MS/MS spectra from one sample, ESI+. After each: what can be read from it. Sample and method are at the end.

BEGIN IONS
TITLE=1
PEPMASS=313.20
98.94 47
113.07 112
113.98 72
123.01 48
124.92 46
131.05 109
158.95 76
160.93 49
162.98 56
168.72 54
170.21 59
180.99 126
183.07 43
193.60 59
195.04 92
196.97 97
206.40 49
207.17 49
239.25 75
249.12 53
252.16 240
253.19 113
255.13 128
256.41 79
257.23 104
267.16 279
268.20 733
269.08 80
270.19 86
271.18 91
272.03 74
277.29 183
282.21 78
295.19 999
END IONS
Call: Best ion formula, uncertain: C17H29O5+. This spectrum alone may not be enough to confirm it. Retention 1279 s.

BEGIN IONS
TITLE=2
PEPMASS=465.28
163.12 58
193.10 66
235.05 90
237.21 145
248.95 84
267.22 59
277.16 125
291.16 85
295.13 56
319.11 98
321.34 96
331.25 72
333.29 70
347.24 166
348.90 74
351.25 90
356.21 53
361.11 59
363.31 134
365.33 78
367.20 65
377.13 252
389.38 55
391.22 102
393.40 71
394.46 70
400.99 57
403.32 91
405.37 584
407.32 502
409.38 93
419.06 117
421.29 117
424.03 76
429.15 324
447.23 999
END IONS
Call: Best ion formula, uncertain: C22H37N6O5+. This spectrum alone may not be enough to confirm it. Retention 1372 s.

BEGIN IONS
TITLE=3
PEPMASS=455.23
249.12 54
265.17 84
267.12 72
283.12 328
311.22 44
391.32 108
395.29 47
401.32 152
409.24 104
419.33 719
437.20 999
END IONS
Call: Best ion formula, uncertain: C21H36NaO9+. This spectrum alone may not be enough to confirm it. Retention 866 s.

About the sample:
Listed for the study as a whole: Echinacea purpurea, Withania somnifera, Actaea racemosa
Mass spectrometer: LTQ XL
Preparation in this study: Plant material and supplements extracted; some extracts fractionated by water-methanol steps; analysed by LC-MS/MS on an LTQ XL.
Material: aerial parts
Study: Analysis of botanicals and botanical supplements by LC-MS/MS-based molecular networking: approaches for annotating plant metabolites and authentication
Repository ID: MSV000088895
